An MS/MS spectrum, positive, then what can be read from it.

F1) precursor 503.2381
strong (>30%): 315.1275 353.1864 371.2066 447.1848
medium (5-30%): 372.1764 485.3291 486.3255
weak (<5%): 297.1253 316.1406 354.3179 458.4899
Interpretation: Tentative formulas, best first: C24H41O7P2+ 0.10. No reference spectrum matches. Retention time: 11.4 min.

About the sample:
Organism: Mus musculus
Mass spectrometer: LTQ Orbitrap Velos
Preparation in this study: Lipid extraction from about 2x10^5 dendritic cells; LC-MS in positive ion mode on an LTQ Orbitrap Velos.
Sample metadata: treatment: West Nile virus wild type (WNV-NY); method: lipidomics, positive mode, LTQ Orbitrap Velos; time: 12 h; material: dendritic cells
Dataset: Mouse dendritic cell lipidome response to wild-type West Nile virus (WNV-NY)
Keywords: omics, proteomics, West Nile virus
